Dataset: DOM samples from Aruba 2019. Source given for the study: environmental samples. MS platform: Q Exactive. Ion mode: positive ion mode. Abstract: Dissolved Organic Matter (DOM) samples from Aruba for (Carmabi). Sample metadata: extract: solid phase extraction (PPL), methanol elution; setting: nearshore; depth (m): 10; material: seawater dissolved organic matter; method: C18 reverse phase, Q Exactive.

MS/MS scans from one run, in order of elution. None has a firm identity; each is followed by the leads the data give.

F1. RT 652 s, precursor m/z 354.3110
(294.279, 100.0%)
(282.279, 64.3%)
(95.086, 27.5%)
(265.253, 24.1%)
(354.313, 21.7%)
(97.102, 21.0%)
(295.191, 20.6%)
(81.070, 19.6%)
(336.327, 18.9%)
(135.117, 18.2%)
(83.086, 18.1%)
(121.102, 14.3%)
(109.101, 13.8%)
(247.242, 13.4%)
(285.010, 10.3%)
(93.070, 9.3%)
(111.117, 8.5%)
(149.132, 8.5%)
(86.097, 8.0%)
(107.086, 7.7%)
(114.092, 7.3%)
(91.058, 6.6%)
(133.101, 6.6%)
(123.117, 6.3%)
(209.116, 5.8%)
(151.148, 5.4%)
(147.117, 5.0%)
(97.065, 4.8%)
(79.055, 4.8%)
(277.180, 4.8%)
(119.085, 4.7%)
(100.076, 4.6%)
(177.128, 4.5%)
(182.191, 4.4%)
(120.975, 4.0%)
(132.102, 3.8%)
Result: Ranked ion formulas (unconfirmed): C20H40N3O2+, score 0.52. Top candidate: [M+H]+ of C20H39N3O2. Under C20H40N3O2+: fragments: 294.279 C19H36NO+, 282.279 C18H36NO+, 95.086 C7H11+. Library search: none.

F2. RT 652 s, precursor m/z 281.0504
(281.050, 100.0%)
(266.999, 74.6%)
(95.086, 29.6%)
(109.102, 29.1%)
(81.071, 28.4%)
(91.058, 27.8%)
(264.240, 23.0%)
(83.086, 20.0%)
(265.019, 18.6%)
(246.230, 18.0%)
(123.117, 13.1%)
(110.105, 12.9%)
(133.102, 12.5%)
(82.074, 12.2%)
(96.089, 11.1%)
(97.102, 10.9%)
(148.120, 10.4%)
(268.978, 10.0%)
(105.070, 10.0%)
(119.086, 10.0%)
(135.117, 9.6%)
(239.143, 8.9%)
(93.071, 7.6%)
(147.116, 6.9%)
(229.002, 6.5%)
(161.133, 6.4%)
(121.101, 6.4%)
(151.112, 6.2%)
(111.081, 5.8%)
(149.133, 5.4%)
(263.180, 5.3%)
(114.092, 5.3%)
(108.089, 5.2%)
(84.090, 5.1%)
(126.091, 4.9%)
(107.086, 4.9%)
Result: Reads as siloxane background ion. A better scan would help confirm this.

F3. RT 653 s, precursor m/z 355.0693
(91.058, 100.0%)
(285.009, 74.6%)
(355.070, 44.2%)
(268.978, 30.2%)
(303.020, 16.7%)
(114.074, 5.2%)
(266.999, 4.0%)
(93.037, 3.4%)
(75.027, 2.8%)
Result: Reads as siloxane background ion.

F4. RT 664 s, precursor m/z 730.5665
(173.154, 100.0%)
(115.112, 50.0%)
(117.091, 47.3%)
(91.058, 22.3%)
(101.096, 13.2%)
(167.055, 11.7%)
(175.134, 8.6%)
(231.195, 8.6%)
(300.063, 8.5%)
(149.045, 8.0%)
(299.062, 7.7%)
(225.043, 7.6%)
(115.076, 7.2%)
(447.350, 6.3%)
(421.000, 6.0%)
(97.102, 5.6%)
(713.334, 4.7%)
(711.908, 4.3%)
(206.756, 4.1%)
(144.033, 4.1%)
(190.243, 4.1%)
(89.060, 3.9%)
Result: Fragment formulas: 173.154 C10H21O2+, 117.091 C6H13O2+, 115.112 C7H15O+. Ion C37H80NO12+, likely [M+NH4]+ of C37H76O12; structure open. Class: Organooxygen compounds.
Possible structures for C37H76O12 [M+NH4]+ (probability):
  CCCCOCC(C)OCC(C)OCC(C)OCC(C)OCC(C)OCC(C)OCC(C)OCC(C)OCC(C)OCC(C)OCC(C)O 38%
  CCCCOC(C)COC(C)COC(C)COC(C)COC(C)COC(C)COC(C)COC(C)COC(C)COC(C)COC(C)CO 13%
  CCCCOCCCOCCCOCCCOCCCOCCCOCCCOCCCOCCCOCCCOCCCOCCCO 3%
  something else 46%

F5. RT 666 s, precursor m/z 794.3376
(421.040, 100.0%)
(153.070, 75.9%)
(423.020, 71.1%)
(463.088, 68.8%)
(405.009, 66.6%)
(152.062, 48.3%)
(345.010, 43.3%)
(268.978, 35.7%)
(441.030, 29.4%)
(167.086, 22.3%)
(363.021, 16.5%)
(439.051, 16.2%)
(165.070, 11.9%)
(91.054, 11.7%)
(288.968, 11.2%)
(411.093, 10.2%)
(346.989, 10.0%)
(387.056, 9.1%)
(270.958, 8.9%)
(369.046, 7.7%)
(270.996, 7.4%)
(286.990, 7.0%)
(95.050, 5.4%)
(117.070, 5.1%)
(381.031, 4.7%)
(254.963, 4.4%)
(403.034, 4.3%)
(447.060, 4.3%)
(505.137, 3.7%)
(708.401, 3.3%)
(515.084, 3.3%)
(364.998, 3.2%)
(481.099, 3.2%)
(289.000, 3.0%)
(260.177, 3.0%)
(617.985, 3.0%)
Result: Small ions: 117.070 C9H9+, 95.050 C6H7O+, 91.054 C7H7+. Formula: undetermined. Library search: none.

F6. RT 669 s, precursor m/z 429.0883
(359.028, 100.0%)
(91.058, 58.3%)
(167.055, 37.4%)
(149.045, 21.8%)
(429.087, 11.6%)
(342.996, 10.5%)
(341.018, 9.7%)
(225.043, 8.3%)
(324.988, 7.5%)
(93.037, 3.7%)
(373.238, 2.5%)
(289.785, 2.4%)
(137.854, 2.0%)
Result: Reads as siloxane background ion.

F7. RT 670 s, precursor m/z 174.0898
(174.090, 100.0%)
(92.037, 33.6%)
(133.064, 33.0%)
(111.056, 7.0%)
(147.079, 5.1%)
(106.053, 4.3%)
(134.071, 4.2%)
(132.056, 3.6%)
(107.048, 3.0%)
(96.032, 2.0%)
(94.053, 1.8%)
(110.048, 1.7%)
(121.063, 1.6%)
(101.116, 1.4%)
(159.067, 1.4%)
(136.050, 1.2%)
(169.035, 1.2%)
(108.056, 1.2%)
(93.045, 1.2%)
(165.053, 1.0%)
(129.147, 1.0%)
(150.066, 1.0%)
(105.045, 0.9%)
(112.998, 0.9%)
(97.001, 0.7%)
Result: Precursor loses HCN to 147.079. Small ions: 134.071 C7H8N3+, 132.056 C7H6N3+. Formula: undetermined. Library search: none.

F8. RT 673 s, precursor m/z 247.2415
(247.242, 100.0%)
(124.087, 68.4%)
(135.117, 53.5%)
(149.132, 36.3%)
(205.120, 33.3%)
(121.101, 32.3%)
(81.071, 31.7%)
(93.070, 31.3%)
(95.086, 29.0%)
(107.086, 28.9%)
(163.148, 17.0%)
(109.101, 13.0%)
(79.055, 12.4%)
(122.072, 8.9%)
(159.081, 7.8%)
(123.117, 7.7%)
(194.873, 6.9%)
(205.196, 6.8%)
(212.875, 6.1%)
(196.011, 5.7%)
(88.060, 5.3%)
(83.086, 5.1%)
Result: Assigned ions: 149.132 C11H17+, 135.117 C10H15+, 121.101 C9H13+, 95.086 C7H11+, 93.070 C7H9+, 81.071 C6H9+. Ion formula C18H31+; adduct and structure open. May be an in-source fragment.

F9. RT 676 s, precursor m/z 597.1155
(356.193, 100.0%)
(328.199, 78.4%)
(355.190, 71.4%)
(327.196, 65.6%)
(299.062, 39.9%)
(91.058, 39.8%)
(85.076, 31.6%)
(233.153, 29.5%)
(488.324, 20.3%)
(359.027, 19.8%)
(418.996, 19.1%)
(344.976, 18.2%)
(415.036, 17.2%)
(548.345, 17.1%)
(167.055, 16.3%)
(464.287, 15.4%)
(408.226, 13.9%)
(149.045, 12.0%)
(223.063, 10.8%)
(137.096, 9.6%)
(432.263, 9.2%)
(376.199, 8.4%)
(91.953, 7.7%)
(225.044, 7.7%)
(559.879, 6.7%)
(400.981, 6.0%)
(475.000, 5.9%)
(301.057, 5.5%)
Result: Reads as siloxane background ion. A better scan would help confirm this.

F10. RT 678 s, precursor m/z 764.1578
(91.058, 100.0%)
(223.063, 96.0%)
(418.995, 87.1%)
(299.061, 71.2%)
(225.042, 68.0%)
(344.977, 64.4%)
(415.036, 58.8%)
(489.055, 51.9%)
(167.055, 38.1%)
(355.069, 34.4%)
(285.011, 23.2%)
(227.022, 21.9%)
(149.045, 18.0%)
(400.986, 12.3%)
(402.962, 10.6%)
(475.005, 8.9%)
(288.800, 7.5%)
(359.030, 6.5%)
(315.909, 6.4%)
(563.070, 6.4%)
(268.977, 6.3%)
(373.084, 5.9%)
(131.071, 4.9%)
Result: Reads as siloxane background ion.

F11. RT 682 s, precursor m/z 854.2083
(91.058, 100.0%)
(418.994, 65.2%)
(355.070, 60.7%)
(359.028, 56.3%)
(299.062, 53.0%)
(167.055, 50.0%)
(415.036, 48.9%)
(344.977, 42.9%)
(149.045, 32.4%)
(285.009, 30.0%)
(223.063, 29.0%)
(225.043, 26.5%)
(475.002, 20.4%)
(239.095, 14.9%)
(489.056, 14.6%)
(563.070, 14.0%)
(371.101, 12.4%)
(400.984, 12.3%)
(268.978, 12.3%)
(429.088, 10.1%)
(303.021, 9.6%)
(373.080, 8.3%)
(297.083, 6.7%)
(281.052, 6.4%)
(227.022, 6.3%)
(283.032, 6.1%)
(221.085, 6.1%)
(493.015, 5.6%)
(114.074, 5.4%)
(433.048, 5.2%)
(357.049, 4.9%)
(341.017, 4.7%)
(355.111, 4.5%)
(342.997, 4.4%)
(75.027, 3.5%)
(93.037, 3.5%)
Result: Reads as siloxane background ion.

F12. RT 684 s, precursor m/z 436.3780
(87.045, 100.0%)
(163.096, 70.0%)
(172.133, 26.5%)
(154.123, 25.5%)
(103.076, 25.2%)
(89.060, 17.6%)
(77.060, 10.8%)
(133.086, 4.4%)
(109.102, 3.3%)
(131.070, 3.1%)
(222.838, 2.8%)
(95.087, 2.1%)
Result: Ion C27H50NO3+, likely [M+H]+ of C27H49NO3; structure open. Class: Carboxylic acids and derivatives.

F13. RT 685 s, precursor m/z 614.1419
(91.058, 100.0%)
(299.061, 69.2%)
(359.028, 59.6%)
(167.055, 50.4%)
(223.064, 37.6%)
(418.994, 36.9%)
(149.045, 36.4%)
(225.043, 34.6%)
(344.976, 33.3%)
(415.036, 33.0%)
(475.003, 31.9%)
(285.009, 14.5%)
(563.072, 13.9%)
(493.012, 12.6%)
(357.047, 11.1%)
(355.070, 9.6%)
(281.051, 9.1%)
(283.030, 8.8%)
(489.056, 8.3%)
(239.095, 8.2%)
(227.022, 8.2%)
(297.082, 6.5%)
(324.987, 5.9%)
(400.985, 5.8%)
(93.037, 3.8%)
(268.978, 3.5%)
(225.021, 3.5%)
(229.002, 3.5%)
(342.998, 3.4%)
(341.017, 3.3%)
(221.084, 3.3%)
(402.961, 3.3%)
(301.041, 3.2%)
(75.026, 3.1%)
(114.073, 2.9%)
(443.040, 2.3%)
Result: Reads as siloxane background ion.

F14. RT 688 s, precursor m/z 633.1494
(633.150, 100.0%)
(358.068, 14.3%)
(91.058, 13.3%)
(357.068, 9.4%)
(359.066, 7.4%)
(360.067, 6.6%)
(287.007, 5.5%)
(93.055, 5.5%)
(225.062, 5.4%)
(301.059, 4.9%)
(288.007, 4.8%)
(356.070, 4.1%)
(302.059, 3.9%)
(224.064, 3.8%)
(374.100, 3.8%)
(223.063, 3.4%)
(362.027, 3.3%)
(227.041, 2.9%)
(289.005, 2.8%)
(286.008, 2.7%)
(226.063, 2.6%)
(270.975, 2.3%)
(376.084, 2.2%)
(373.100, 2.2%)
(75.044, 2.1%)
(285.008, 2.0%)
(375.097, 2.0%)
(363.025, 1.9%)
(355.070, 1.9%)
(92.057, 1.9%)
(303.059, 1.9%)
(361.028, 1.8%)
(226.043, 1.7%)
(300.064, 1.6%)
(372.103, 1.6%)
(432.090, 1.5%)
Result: Small ions: 93.055 C3H9O3+, 75.044 C3H7O2+. Formula: undetermined. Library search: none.

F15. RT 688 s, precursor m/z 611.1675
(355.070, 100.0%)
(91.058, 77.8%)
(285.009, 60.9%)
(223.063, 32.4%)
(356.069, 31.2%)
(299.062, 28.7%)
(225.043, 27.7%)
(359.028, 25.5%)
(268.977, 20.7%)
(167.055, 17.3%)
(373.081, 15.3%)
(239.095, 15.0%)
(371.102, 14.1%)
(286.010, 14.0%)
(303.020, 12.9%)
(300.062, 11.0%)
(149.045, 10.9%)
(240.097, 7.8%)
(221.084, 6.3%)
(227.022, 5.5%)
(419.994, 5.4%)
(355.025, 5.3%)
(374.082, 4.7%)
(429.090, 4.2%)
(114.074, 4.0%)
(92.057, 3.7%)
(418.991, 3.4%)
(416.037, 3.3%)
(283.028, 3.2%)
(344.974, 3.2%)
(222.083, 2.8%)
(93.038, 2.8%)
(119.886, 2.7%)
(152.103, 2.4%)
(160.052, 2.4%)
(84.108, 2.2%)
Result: Reads as siloxane background ion.

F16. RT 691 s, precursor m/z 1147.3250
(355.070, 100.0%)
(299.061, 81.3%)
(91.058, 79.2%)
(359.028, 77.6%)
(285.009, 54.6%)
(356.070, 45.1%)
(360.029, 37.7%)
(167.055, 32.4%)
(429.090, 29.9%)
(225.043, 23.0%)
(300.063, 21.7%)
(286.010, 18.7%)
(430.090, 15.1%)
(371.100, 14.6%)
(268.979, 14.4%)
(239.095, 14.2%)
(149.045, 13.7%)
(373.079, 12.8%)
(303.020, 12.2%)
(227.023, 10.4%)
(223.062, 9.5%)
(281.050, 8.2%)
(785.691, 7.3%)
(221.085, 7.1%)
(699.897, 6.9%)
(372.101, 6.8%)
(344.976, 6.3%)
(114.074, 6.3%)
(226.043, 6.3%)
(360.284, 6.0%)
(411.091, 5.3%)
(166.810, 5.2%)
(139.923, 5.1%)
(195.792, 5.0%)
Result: Reads as siloxane background ion.
